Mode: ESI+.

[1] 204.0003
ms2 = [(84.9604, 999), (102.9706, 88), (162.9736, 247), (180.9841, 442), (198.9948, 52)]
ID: Reads as inorganic or metal-containing ion. Confidence 0.80. Retention 145 s.

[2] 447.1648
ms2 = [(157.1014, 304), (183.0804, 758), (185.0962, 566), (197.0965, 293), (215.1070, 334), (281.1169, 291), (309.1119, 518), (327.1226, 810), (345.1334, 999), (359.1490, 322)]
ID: C23H27O9+; most likely C23H26O9 as [M+H]+. No structure assigned. Confidence 0.75. Retention 146 s.
Peak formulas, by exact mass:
- m/z 359.1490 C20H23O6+ loss of C3H4O3
- m/z 345.1334 C19H21O6+ loss of C4H6O3
- m/z 327.1226 C19H19O5+ loss of C4H8O4
- m/z 309.1119 C19H17O4+ loss of C4H10O5
- m/z 281.1169 C18H17O3+ loss of C5H10O6
- m/z 215.1070 C14H15O2+
- m/z 197.0965 C14H13O+
- m/z 185.0962 C13H13O+
- m/z 183.0804 C13H11O+
- m/z 157.1014 C12H13+

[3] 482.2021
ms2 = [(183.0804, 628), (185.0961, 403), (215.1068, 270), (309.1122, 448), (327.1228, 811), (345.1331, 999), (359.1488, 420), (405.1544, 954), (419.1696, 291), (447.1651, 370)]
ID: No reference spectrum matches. No formula scored well. Losses from the precursor: H2O + NH3 to 447.1651. Retention 146 s.

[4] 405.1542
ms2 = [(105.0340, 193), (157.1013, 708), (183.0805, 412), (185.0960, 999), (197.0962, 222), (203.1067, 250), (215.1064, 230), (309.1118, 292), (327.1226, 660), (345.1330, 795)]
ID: C21H25O8+; most likely C21H24O8 as [M+H]+. No structure assigned. Confidence 0.76. Retention 146 s.
Peak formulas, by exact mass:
- m/z 345.1330 C19H21O6+ loss of C2H4O2
- m/z 327.1226 C19H19O5+ loss of C2H6O3
- m/z 309.1118 C19H17O4+ loss of C2H8O4
- m/z 215.1064 C14H15O2+ loss of C7H10O6
- m/z 203.1067 C13H15O2+
- m/z 197.0962 C14H13O+
- m/z 185.0960 C13H13O+
- m/z 183.0805 C13H11O+
- m/z 157.1013 C12H13+
- m/z 105.0340 C7H5O+

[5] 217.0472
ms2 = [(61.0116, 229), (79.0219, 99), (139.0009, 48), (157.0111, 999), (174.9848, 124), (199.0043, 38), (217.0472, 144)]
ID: Composition C10H10NaO4+; not identified further. Another ion of the same compound would help confirm this. Some main peaks are unassigned, so the spectrum may be mixed. Retention 146 s.

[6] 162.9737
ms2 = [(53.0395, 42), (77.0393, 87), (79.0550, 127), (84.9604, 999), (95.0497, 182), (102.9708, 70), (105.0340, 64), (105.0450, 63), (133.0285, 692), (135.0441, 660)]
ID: Likely calcium adduct ion: CaC3H7O3S+. Confidence 0.60. Retention 147 s.

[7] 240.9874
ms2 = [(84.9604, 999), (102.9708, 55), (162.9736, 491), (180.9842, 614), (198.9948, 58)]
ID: Reads as inorganic or metal-containing ion. Confidence 0.80. Retention 147 s.

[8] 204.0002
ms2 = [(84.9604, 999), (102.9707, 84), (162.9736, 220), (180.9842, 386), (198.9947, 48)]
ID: Reads as inorganic or metal-containing ion. Confidence 0.80. Retention 147 s.

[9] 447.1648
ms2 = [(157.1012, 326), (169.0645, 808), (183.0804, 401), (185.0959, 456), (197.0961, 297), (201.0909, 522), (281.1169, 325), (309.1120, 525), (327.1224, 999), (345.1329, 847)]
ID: C23H27O9+; most likely C23H26O9 as [M+H]+. No structure assigned. Confidence 0.75. Retention 148 s.
Peak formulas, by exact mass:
- m/z 345.1329 C19H21O6+ loss of C4H6O3
- m/z 327.1224 C19H19O5+ loss of C4H8O4
- m/z 309.1120 C19H17O4+ loss of C4H10O5
- m/z 281.1169 C18H17O3+ loss of C5H10O6
- m/z 201.0909 C13H13O2+
- m/z 197.0961 C14H13O+
- m/z 185.0959 C13H13O+
- m/z 183.0804 C13H11O+
- m/z 169.0645 C12H9O+
- m/z 157.1012 C12H13+

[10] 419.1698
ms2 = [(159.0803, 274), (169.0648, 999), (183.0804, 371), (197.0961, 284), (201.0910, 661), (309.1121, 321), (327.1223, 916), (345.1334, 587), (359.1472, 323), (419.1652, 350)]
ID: Tentative composition C22H27O8+. Confidence 0.89. Retention 148 s.
Peak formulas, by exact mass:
- m/z 345.1334 C19H21O6+ loss of C3H6O2
- m/z 327.1223 C19H19O5+ loss of C3H8O3
- m/z 309.1121 C19H17O4+ loss of C3H10O4
- m/z 201.0910 C13H13O2+
- m/z 197.0961 C14H13O+
- m/z 183.0804 C13H11O+
- m/z 169.0648 C12H9O+
- m/z 159.0803 C11H11O+

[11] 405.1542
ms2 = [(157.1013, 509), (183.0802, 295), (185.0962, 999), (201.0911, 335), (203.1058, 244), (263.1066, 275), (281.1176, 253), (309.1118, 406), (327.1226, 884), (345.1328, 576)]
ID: C21H25O8+; most likely C21H24O8 as [M+H]+. No structure assigned. Confidence 0.77. Retention 149 s.
Peak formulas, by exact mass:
- m/z 345.1328 C19H21O6+ loss of C2H4O2
- m/z 327.1226 C19H19O5+ loss of C2H6O3
- m/z 309.1118 C19H17O4+ loss of C2H8O4
- m/z 281.1176 C18H17O3+ loss of C3H8O5
- m/z 263.1066 C18H15O2+ loss of C3H10O6
- m/z 201.0911 C13H13O2+
- m/z 185.0962 C13H13O+
- m/z 183.0802 C13H11O+
- m/z 157.1013 C12H13+

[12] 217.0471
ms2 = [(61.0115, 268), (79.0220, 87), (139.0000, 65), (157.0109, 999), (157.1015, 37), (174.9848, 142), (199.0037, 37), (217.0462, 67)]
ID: Composition C10H10NaO4+; not identified further. Another ion of the same compound would help confirm this. Some main peaks are unassigned, so the spectrum may be mixed. Retention 149 s.

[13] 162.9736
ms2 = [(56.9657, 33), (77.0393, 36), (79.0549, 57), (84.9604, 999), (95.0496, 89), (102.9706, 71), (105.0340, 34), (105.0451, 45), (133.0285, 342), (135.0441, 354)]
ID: Likely calcium adduct ion: CaC3H7O3S+. Confidence 0.60. Retention 149 s.

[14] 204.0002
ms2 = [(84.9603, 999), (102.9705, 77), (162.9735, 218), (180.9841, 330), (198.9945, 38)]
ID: Reads as inorganic or metal-containing ion. Confidence 0.80. Retention 150 s.

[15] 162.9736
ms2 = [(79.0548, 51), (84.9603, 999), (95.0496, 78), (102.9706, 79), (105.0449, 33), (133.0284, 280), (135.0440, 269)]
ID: Likely calcium adduct ion: CaC3H7O3S+. Confidence 0.60. Retention 151 s.

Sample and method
Sample origin: Croton meridionalis
MS platform: Q Exactive
Material: leaves
Extract: ethyl acetate (100%)
Method: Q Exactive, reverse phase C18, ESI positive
Data set: sdiv ecometabolomics toydataset
Tags: ecometabolomics
